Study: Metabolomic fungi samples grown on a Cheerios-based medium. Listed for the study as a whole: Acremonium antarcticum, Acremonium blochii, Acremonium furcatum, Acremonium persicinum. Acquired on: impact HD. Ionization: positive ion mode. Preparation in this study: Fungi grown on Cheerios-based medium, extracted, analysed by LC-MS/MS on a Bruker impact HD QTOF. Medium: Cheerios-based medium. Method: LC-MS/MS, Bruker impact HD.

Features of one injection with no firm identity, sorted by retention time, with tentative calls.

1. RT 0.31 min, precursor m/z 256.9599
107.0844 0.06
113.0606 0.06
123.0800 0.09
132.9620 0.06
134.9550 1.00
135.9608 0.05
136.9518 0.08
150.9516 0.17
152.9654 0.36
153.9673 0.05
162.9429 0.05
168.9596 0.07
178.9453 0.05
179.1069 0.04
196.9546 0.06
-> Reads as inorganic or metal-containing ion.

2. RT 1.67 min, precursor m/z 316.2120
99.0447 0.15 (C5H7O2+)
102.0917 0.09 (C5H12NO+)
105.0333 0.06 (C7H5O+)
115.0390 0.16 (C5H7O3+)
123.1169 0.07 (C9H15+)
126.0551 0.08 (C6H8NO2+)
144.0639 0.06 (C6H10NO3+)
149.0597 0.30 (C9H9O2+)
150.0626 0.04
159.0653 0.59 (C7H11O4+)
176.0924 0.22 (C7H14NO4+)
216.1238 1.00 (C10H18NO4+)
217.1255 0.12
316.2097 0.29 (C16H30NO5+ (precursor))
-> Tentatively COC(=O)CCC(=O)OCCN1C(C)(C)CC(O)CC1(C)C or a related isomer (C16H29NO5, [M+H]+).
Structure candidates for C16H29NO5 [M+H]+, most likely first: 0.41 COC(=O)CCC(=O)OCCN1C(C)(C)CC(O)CC1(C)C | 0.07 C=C(CC(=O)OC)OOCCN1C(C)(C)CC(O)CC1(C)C | 0.05 COC(=O)CCC(=O)OCCN1C(C)(C)CCC(O)C1(C)C | 0.47 something else

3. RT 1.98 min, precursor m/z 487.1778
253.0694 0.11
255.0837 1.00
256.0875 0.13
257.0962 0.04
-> Candidate ion formulas, none certain: C22H31O12+ 0.21. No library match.

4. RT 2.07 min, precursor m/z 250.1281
83.0497 0.11 (C5H7O+)
85.0290 0.05 (C4H5O2+)
87.0436 0.13 (C4H7O2+)
88.0484 0.05
99.0418 0.22
101.0619 0.04
111.0437 0.27 (C6H7O2+)
116.9670 0.05
123.0805 0.05
127.0394 0.37 (C6H7O3+)
128.0398 0.10
129.0546 1.00 (C6H9O3+)
130.0570 0.08
133.0093 0.05
164.9860 0.05
169.0503 0.04 (C8H9O4+)
171.0672 0.08
182.9959 0.05
201.0095 0.04
219.0228 0.06
-> C10H20NO6+; most likely C10H16O6 as [M+NH4]+. No structure assigned.

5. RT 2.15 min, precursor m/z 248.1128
71.0493 0.05 (C4H7O+)
83.0514 0.15
87.0430 0.10 (C4H7O2+)
99.0428 0.20 (C5H7O2+)
101.0605 0.06 (C5H9O2+)
109.0292 0.16 (C6H5O2+)
109.0664 0.06
111.0432 0.27 (C6H7O2+)
127.0396 1.00 (C6H7O3+)
127.0780 0.05
129.0544 0.57 (C6H9O3+)
165.0924 0.06
169.0513 0.06
185.0093 0.05
-> C10H18NO6+; most likely C10H14O6 as [M+NH4]+. No structure assigned.

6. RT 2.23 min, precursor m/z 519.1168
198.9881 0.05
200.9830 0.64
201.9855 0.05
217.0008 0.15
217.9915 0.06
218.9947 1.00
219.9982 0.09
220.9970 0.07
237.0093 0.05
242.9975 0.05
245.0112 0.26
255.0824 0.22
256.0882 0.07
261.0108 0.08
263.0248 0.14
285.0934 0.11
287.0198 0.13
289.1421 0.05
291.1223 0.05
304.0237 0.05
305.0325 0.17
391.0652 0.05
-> Likely iron adduct ion: FeC18H32O12Na+.

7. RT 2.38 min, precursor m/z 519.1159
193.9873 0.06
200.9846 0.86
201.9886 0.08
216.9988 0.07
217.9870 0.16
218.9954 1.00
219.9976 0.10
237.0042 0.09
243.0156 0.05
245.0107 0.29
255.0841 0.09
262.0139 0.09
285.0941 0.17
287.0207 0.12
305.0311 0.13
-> Likely iron adduct ion: FeC18H32O12Na+.

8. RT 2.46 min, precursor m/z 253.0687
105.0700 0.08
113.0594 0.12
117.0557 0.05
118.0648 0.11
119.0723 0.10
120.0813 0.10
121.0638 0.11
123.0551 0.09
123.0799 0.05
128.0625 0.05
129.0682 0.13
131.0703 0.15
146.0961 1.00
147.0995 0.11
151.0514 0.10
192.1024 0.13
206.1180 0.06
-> By mass alone: 118.0648 C8H8N+, 105.0700 C8H9+. No formula scored well. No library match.

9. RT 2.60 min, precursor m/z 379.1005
207.0278 0.04 (C10H7O5+)
247.0573 0.07 (C11H12NaO5+)
249.0742 0.23
275.0544 0.10 (C14H11O6+)
277.0683 0.13
293.0632 0.91
294.0691 0.11
295.0790 1.00
296.0826 0.09
379.1015 0.84 (C16H20NaO9+ (precursor))
-> C16H20NaO9+; most likely C16H20O9 as [M+Na]+. No structure assigned. This ion alone may not settle the call.

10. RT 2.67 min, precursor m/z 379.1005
71.0498 0.04 (C4H7O+)
99.0450 0.06 (C5H7O2+)
111.0434 0.22 (C6H7O2+)
127.0388 0.04 (C6H7O3+)
129.0562 0.04
151.0501 0.08
151.0875 0.04
172.0968 0.04
185.0820 0.05
209.0797 0.04
247.0619 0.13
275.0555 0.21 (C14H11O6+)
291.0463 0.07 (C12H12NaO7+)
293.0641 0.95
294.0666 0.10
295.0707 0.04
335.1107 0.06 (C15H20NaO7+)
379.1004 1.00 (C16H20NaO9+ (precursor))
-> C16H20NaO9+; most likely C16H20O9 as [M+Na]+. No structure assigned. This ion alone may not settle the call.

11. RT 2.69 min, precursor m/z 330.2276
81.0710 0.06 (C6H9+)
84.0807 0.09 (C5H10N+)
101.0237 0.07 (C4H5O3+)
102.0914 1.00 (C5H12NO+)
103.0945 0.05
123.1170 0.31 (C9H15+)
128.1058 0.10 (C7H14NO+)
129.0547 0.09 (C6H9O3+)
330.2288 0.21 (C17H32NO5+ (precursor))
-> C17H32NO5+; most likely C17H31NO5 as [M+H]+. No structure assigned. Likely class: Fatty Acyls.
Structure candidates for C17H31NO5 [M+H]+, most likely first: 0.20 CCOC(=O)CCC(=O)OC1CC(C)(C)N(CCO)C(C)(C)C1 (in silico) | 0.03 CCOC(=O)CCC(=O)OC(C)N1C(C)(C)CC(O)CC1(C)C | 0.77 something else

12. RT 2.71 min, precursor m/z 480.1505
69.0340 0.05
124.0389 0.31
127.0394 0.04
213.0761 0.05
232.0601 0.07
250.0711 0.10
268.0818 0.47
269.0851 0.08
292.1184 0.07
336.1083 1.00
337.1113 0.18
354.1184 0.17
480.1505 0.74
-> Candidate ion formulas, none certain: C22H26NO11+ 0.52. If C22H26NO11+: peaks explained: 354.1184 C16H20NO8+, 336.1083 C16H18NO7+, 292.1184 C15H18NO5+, 268.0818 C12H14NO6+, 250.0711 C12H12NO5+, 232.0601 C12H10NO4+, 213.0761 C10H13O5+, 127.0394 C6H7O3+, 69.0340 C4H5O+. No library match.

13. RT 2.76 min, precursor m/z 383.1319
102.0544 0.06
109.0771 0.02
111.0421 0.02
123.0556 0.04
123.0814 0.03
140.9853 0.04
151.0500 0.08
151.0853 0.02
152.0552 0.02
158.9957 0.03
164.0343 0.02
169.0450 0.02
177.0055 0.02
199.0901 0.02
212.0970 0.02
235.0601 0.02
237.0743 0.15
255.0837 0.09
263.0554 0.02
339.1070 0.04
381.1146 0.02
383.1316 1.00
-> Composition C16H24NaO9+; not identified further. This ion alone may not settle the call.

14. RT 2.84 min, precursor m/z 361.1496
83.0493 0.11 (C5H7O+)
85.0285 0.05 (C4H5O2+)
87.0447 0.04 (C4H7O2+)
93.0332 0.07 (C6H5O+)
111.0439 1.00 (C6H7O2+)
112.0483 0.07
129.0542 0.10 (C6H9O3+)
-> C16H25O9+; most likely C16H24O9 as [M+H]+. No structure assigned.

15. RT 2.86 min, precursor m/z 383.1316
109.0763 0.04
123.0566 0.14
127.0375 0.04
139.0470 0.16
151.0510 0.36
151.0853 0.13
152.0539 0.06
157.0610 0.08 (C9H10NaO+)
161.0600 0.17 (C10H9O2+)
163.0738 0.06
169.0592 0.06
189.0542 0.16 (C11H9O3+)
217.0500 0.10
235.0599 0.17
237.0780 0.12
239.0891 0.05
243.0989 0.08 (C13H16NaO3+)
255.0859 0.12 (C12H15O6+)
263.0648 0.06
297.0948 0.46
381.1208 0.08
383.1327 1.00 (C16H24NaO9+ (precursor))
-> C16H24NaO9+; most likely C16H24O9 as [M+Na]+. No structure assigned. This ion alone may not settle the call.

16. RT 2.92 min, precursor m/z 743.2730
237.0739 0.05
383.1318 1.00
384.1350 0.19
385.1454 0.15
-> Ion formula probably C32H48NaO18+. This ion alone may not settle the call.

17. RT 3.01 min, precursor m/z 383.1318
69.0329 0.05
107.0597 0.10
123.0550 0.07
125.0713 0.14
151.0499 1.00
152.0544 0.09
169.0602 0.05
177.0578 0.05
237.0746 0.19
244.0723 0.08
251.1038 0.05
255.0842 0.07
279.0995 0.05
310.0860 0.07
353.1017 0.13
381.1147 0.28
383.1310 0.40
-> Composition C16H24NaO9+; not identified further. This ion alone may not settle the call. Some main peaks are unassigned, so the spectrum may be mixed.

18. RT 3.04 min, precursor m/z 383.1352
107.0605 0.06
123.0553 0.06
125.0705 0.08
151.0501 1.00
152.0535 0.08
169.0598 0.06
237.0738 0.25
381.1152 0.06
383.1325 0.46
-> Candidate ion formulas, none certain: C19H19N4O5+ 0.34. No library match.

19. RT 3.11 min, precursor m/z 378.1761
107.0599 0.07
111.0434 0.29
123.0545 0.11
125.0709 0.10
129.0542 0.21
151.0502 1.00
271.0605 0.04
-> Composition C16H28NO9+; not identified further. A better scan would help confirm this. Some main peaks are unassigned, so the spectrum may be mixed.

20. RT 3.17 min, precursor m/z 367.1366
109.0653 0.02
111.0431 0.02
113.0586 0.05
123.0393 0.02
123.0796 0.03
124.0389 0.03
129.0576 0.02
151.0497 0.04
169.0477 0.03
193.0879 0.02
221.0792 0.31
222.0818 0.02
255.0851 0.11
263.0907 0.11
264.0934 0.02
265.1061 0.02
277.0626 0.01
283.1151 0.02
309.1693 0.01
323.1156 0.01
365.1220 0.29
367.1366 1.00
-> Losses from the precursor: C6H10O4 to 221.0792. By mass alone: 109.0653 C7H9O+. No formula scored well. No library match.

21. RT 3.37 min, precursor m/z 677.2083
69.0342 0.05 (C4H5O+)
127.0391 0.14 (C6H7O3+)
147.0438 0.35 (C9H7O2+)
149.0592 0.07 (C9H9O2+)
161.0600 0.05 (C10H9O2+)
165.0547 0.13 (C9H9O3+)
175.0390 0.18 (C10H7O3+)
189.0546 0.11 (C11H9O3+)
191.0697 0.08 (C11H11O3+)
193.0499 0.17 (C10H9O4+)
195.0655 0.16 (C10H11O4+)
217.0497 0.25 (C12H9O4+)
235.0600 0.14 (C12H11O5+)
239.0898 0.09 (C12H15O5+)
325.1262 0.70 (C16H21O7+)
447.1292 1.00 (C22H23O10+)
448.1334 0.23
449.1352 0.06
-> Ion formula probably C32H37O16+.

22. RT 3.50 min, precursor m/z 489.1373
151.0389 0.02 (C8H7O3+)
191.0689 0.02
231.0640 0.06
235.0587 0.02
237.0738 0.06
257.0415 0.03 (C12H10NaO5+)
275.0543 0.05 (C14H11O6+)
315.0844 0.08
316.0873 0.02
317.0987 0.02
343.0806 0.05
361.0915 0.06
403.0995 0.08
404.1050 0.02
405.1158 0.14
406.1207 0.03
443.1316 0.02 (C21H24NaO9+)
445.1430 0.02 (C21H26NaO9+)
461.1436 0.08 (C21H26NaO10+)
462.1480 0.03
463.1571 0.03
489.1374 1.00 (C22H26NaO11+ (precursor))
-> Ion formula probably C22H26NaO11+.
